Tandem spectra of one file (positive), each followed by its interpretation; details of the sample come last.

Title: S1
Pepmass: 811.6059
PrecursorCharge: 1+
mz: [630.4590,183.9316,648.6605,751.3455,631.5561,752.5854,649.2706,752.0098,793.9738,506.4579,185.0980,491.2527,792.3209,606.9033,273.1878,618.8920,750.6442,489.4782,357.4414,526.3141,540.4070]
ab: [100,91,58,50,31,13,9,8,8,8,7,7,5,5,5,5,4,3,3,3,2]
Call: Tentative composition C46H85NO8P+. The selected precursor is its M+1 isotope peak. Retention time: 1057 s.

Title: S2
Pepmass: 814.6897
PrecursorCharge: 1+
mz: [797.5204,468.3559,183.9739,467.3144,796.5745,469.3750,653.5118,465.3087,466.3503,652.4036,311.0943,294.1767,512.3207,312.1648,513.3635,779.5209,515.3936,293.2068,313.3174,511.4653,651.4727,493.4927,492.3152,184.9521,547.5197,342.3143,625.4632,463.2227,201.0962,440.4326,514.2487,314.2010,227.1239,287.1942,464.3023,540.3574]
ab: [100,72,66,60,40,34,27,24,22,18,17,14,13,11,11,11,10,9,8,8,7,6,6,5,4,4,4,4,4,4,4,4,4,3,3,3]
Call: Tentative composition C51H92NO6+. Some main peaks are unassigned, so the spectrum may be mixed. Retention time: 1159 s.

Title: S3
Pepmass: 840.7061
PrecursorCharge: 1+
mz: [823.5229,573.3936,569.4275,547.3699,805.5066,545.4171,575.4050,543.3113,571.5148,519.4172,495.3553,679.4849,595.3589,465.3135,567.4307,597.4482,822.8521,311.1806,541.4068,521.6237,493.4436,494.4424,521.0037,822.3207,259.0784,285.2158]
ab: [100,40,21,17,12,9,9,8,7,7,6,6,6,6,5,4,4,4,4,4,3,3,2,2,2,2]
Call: Tentative composition C53H94NO6+. This scan alone may not settle the call. Some main peaks are unassigned, so the spectrum may be mixed. Retention time: 1191 s.

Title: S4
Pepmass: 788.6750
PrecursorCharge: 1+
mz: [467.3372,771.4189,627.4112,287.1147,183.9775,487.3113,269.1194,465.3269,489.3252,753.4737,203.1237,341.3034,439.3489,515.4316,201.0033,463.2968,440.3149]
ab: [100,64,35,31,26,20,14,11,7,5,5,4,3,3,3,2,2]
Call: Tentative composition C49H90NO6+. This scan alone may not settle the call. Some main peaks are unassigned, so the spectrum may be mixed. Retention time: 1195 s.

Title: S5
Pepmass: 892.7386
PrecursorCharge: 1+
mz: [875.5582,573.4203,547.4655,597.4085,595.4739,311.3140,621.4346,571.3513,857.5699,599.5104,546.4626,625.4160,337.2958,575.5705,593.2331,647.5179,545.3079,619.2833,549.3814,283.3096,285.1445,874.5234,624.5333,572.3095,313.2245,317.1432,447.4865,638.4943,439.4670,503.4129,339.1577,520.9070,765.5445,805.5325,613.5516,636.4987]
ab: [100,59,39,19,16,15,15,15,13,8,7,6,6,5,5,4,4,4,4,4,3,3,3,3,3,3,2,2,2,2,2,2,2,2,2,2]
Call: Tentative composition C57H98NO6+. Some main peaks are unassigned, so the spectrum may be mixed. Retention time: 1202 s.

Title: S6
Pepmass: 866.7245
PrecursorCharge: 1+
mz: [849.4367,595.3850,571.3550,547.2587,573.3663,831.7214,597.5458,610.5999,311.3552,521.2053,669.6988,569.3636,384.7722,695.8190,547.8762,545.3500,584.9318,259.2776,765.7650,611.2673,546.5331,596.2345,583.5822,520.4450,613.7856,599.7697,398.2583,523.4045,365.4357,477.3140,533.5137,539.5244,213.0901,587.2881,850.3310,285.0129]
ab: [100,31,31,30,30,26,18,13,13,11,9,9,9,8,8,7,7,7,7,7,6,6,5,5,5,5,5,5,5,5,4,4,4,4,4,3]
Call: Tentative composition C55H96NO6+. Some main peaks are unassigned, so the spectrum may be mixed. Retention time: 1205 s.

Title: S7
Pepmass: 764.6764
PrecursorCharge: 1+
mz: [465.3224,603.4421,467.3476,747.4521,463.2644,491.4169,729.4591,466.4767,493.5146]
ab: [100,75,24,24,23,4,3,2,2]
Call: Tentative composition C47H90NO6+. This scan alone may not settle the call. Some main peaks are unassigned, so the spectrum may be mixed. Retention time: 1206 s.

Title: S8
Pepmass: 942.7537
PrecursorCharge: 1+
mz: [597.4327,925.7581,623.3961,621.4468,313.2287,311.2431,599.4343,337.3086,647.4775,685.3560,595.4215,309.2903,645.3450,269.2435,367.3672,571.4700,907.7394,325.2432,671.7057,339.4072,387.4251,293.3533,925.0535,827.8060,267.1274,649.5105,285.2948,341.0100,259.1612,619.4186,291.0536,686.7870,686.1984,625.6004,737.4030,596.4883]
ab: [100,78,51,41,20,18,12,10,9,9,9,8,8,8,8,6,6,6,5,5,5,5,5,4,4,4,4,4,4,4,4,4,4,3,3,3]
ion: ["C39H58NaO3+",null,null,null,null,null,null,null,null,null,null,null,null,null,null,null,null,null,null,null,null,null,null,null,null,"C41H70NaO4+",null,null,null,null,null,null,null,null,null,null]
Call: Tentative composition C59H101NNaO6+. Another ion of the same compound would help confirm this. Confidence 0.71. Retention time: 1212 s.

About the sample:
Organism or sample type: Mus musculus
Mass spectrometer: LTQ-FT Thermo Scientific
Sample metadata: treatment: fed high-fat diet; material: hepatocyte lipid droplets; method: phospholipid positive mode LC-MS, FT-ICR; genotype: wild type
Data set: MetaboLights MTBLS26 - GNPS Lipidomic analysis of lipid droplets from murine hepatocytes reveals distinct signatures for nutritional stress.
Keywords: murine
